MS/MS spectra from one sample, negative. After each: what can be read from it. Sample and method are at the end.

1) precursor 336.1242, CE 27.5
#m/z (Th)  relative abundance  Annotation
94.030  115  C5H4NO-
108.022  953  C6H4O2-•
109.025  26
143.050  87  C10H7O-
171.045  297  C11H7O2-
172.053  107  C11H8O2-•
199.040  131  C12H7O3-
200.048  723  C12H8O3-•
201.051  39
241.088  30
336.124  999  C20H18NO4- (precursor)
-> Tentatively 4-[4-(2-pyridin-2-yloxypropoxy)phenoxy]phenol, CC(COc1ccc(Oc2ccc(O)cc2)cc1)Oc1ccccn1 or a related isomer (C20H19NO4, [M-H]-).
Ranked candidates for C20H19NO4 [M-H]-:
4-[4-(2-pyridin-2-yloxypropoxy)phenoxy]phenol, CC(COc1ccc(Oc2ccc(O)cc2)cc1)Oc1ccccn1 0.39
none of these 0.61

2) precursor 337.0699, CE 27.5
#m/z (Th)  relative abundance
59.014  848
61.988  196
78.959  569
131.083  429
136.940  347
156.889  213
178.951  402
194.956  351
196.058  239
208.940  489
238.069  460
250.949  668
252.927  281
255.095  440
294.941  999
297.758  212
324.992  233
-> Likely inorganic or metal-containing ion.

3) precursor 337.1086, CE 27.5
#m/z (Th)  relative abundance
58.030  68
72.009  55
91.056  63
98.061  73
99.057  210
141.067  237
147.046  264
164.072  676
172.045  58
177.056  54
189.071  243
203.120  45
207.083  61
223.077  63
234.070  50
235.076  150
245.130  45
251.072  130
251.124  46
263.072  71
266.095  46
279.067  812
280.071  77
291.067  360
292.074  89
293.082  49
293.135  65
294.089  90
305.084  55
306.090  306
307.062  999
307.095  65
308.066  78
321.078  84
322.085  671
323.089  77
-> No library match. No confident formula. Neutral losses: C2H6O to 291.067. Fragments with one fitting formula: 141.067 C6H9N2O2-, 99.057 C4H7N2O-, 98.061 C5H8NO-, 91.056 C7H7-, 72.009 C2H2NO2-, 58.030 C2H4NO-.

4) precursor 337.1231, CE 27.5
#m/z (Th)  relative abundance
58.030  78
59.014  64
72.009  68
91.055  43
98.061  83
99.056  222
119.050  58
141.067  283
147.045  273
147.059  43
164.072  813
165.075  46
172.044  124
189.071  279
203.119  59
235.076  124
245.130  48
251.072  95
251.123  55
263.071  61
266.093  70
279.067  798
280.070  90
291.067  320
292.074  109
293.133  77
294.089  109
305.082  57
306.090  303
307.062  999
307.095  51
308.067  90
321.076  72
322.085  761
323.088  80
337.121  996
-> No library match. No confident formula. Fragments with one fitting formula: 141.067 C6H9N2O2-, 99.056 C4H7N2O-, 98.061 C5H8NO-, 72.009 C2H2NO2-, 59.014 C2H3O2-, 58.030 C2H4NO-.

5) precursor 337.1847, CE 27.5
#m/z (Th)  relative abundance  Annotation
79.958  8
96.960  5
119.050  5
170.004  6
183.012  60  C8H7O3S-
184.020  22  C8H8O3S-•
197.028  142  C9H9O3S-
198.036  66  C9H10O3S-•
209.028  9  C10H9O3S-
210.035  6
211.043  7  C10H11O3S-
223.043  23  C11H11O3S-
230.026  13
237.059  13  C12H13O3S-
251.075  12  C13H15O3S- (C6H14 lost)
265.091  18  C14H17O3S- (C5H12 lost)
279.105  14  C15H19O3S- (C4H10 lost)
307.138  10  C17H23O3S- (C2H6 lost)
337.184  999  C19H29O3S- (precursor)
-> Likely formula C19H30O3S ([M-H]-, ion C19H29O3S-).

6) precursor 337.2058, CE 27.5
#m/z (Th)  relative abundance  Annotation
79.957  95
95.952  27
96.960  883  HO4S-
122.976  32
337.206  999  C16H33O5S- (precursor)
-> [M-H]- of C16H34O5S; probably 2-tetradecoxyethyl hydrogen sulfate, CCCCCCCCCCCCCCOCCOS(=O)(=O)O or a near isomer.
Ranked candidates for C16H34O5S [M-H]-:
2-tetradecoxyethyl hydrogen sulfate, CCCCCCCCCCCCCCOCCOS(=O)(=O)O 0.79
none of these 0.21

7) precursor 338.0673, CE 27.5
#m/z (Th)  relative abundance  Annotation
63.012  17
65.003  13
65.998  104  C3NO-
110.001  11
119.001  175
120.009  34
122.025  11
133.018  10
134.025  15
134.061  24
146.025  40
146.996  36
150.019  10
160.005  10
162.019  18
171.045  22  C11H7O2-
174.991  138
188.000  26
190.014  80
190.987  11
191.022  13
202.016  14
206.046  18
208.025  13
218.981  31
223.064  20
234.004  483
234.040  19
235.007  15
247.012  16
250.051  11
270.052  12
278.045  18
296.058  43  C16H10NO5- (C2H2O lost)
310.072  16
338.067  999  C18H12NO6- (precursor)
-> Best ion formula, uncertain: C18H12NO6-.

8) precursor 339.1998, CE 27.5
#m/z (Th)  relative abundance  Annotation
79.958  15
119.050  22
163.113  592  C11H15O-
164.117  33
170.005  19
183.012  550  C8H7O3S-
184.019  35
197.028  24  C9H9O3S-
239.075  15
339.199  999  C19H31O3S- (precursor)
-> Likely formula C19H32O3S ([M-H]-, ion C19H31O3S-).
Ranked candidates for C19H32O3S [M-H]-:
4-tridecylbenzenesulfonic acid, CCCCCCCCCCCCCc1ccc(S(=O)(=O)O)cc1 0.06
4-tridecan-3-ylbenzenesulfonic acid, CCCCCCCCCCC(CC)c1ccc(S(=O)(=O)O)cc1 0.04
2-tridecylbenzenesulfonic acid, CCCCCCCCCCCCCc1ccccc1S(=O)(=O)O 0.03
none of these 0.87

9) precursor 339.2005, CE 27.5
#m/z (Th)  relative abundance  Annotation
163.113  999  C11H15O-
164.116  62
183.012  491  C8H7O3S-
184.017  26
339.200  862  C19H31O3S- (precursor)
-> Likely formula C19H32O3S ([M-H]-, ion C19H31O3S-).
Ranked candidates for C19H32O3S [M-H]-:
4-tridecylbenzenesulfonic acid, CCCCCCCCCCCCCc1ccc(S(=O)(=O)O)cc1 0.06
4-tridecan-3-ylbenzenesulfonic acid, CCCCCCCCCCC(CC)c1ccc(S(=O)(=O)O)cc1 0.04
2-tridecylbenzenesulfonic acid, CCCCCCCCCCCCCc1ccccc1S(=O)(=O)O 0.03
none of these 0.87

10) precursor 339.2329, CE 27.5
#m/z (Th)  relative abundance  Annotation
163.113  999  C11H15O- (piece *c1cc(C)cc(C(C)(C)C)c1O)
164.116  49
339.233  444  C23H31O2- (precursor)
-> [M-H]- of C23H32O2, probably 2,2`-Methylenebis(6-tert-butyl-p-cresol), Cc1cc(Cc2cc(C)cc(C(C)(C)C)c2O)c(O)c(C(C)(C)C)c1.
Ranked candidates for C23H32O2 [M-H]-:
2,2`-Methylenebis(6-tert-butyl-p-cresol), Cc1cc(Cc2cc(C)cc(C(C)(C)C)c2O)c(O)c(C(C)(C)C)c1 0.88
none of these 0.12

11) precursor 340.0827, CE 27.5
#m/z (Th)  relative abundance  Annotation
65.003  28
82.030  20
89.003  42
109.030  20
124.041  66  C6H6NO2-
136.041  26
160.988  60
162.020  28
164.036  123  C8H6NO3-
171.046  24
179.074  21
192.031  42  C9H6NO4-
204.978  54
218.046  53  C11H8NO4-
223.062  28
226.087  45  C14H12NO2-
254.083  30
268.098  132  C16H14NO3- (C2O3 lost)
296.093  999  C17H14NO4- (CO2 lost)
297.098  87
309.042  35
-> Likely formula C18H15NO6 ([M-H]-, ion C18H14NO6-).

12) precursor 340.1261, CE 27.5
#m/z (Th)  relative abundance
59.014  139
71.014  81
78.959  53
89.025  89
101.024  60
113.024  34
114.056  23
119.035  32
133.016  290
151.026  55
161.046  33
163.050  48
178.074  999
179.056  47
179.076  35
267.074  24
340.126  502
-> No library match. Formula candidates: C13H26NO5S2- (score 0.10, explains 81%). Neutral losses: C6H10O5 to 178.074. Fragments with one fitting formula: 101.024 C4H5O3-, 89.025 C3H5O3-, 71.014 C3H3O2-, 59.014 C2H3O2-.

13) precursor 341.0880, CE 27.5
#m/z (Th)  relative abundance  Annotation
59.014  296  C2H3O2-
71.014  125  C3H3O2-
73.030  95  C3H5O2-
85.030  34
89.024  80  C3H5O3-
101.024  56  C4H5O3-
113.025  61  C5H5O3-
114.056  45
117.035  35
119.035  26
119.050  121  C8H7O-
134.037  33
135.045  980  C8H7O2-
136.049  37
137.025  76  C7H5O3-
161.025  22
179.035  999  C9H7O4-
180.040  43
281.101  32
341.086  113  C15H17O9- (precursor)
-> [M-H]- of C15H18O9; probably Caffeic acid 3-glucoside, O=C(O)C=Cc1ccc(O)c(OC2OC(CO)C(O)C(O)C2O)c1 or a near isomer. Likely class: Organooxygen compounds.
Ranked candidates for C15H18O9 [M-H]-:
Glucocaffeic acid, O=C(O)C=Cc1ccc(OC2OC(CO)C(O)C(O)C2O)c(O)c1 0.10
Caffeic acid hexoside, O=C(C=Cc1ccc(O)c(O)c1)OC1OC(CO)C(O)C(O)C1O 0.10
Caffeic acid 3-glucoside, O=C(O)C=Cc1ccc(O)c(OC2OC(CO)C(O)C(O)C2O)c1 0.06
none of these 0.74

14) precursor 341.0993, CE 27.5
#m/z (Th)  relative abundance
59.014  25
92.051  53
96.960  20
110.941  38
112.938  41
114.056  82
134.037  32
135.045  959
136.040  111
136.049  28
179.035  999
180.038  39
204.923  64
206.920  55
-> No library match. Formula candidates: C14H17N2O8- (score 0.82, explains 75%). Top candidate: [M-H]- of C14H18N2O8. If C14H17N2O8-: assigned ions: 179.035 C9H7O4-, 136.040 C7H6NO2-, 135.045 C8H7O2-, 114.056 C5H8NO2-, 92.051 C6H6N-.

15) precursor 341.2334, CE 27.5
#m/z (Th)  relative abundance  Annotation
57.034  5
59.014  9
69.035  30  C4H5O-
83.050  17  C5H7O-
84.022  17
95.050  5
97.030  11  C5H5O2-
97.066  133  C6H9O-
99.045  6
119.087  6
121.102  8
125.097  14  C8H13O-
137.097  12  C9H13O-
149.134  6
165.129  13  C11H17O-
171.103  94  C9H15O3-
175.113  10  C12H15O-
177.129  5
185.118  7
193.123  166  C12H17O2-
194.127  11
197.155  7
211.134  37  C12H19O3-
221.118  12
225.150  246  C13H21O3-
226.154  13
243.160  113  C13H23O4- (C6H10O lost)
244.165  5
253.145  13  C14H21O4- (C5H12O lost)
291.197  17  C18H27O3- (CH6O2 lost)
305.213  7
323.225  5
341.233  999  C19H33O5- (precursor)
-> A weak lead: FA 18:2;O3 methyl ester, C19H34O5, [M-H]-.

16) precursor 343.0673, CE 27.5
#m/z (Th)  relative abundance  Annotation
57.035  107  C3H5O-
58.030  153
59.014  535  C2H3O2-
71.014  470  C3H3O2-
72.993  178  C2HO3-
73.029  54  C3H5O2-
75.009  104  C2H3O3-
85.030  612  C4H5O2-
87.009  114  C3H3O3-
88.040  290
89.025  164  C3H5O3-
91.019  152
95.014  185  C5H3O2-
96.960  41
99.009  177  C4H3O3-
101.024  77  C4H5O3-
103.004  96  C3H3O4-
108.021  113  C6H4O2-•
113.025  940  C5H5O3-
115.004  52  C4H3O4-
117.019  39
119.050  123  C8H7O-
122.037  54
123.009  202
123.045  497  C7H7O2-
137.060  47  C8H9O2-
138.033  124  C7H6O3-•
139.040  52  C7H7O3-
152.012  59
163.040  119  C9H7O3-
167.035  999  C8H7O4-
168.038  59
175.025  189  C6H7O6-
181.050  58  C9H9O4-
193.036  188  C6H9O7-
306.990  40
-> Tentatively Vanillic acid glucuronide, COc1cc(C(=O)OC2OC(C(=O)O)C(O)C(O)C2O)ccc1O or a related isomer (C14H16O10, [M-H]-).
Ranked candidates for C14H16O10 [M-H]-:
Vanillic acid glucuronide, COc1cc(C(=O)OC2OC(C(=O)O)C(O)C(O)C2O)ccc1O 0.08
Vanillic acid 4-O-glucuronide, COc1cc(C(=O)O)ccc1OC1OC(C(=O)O)C(O)C(O)C1O 0.04
none of these 0.88

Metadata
Study organism: Scutellaria barbata
Mass spectrometer: Q Exactive
Dataset: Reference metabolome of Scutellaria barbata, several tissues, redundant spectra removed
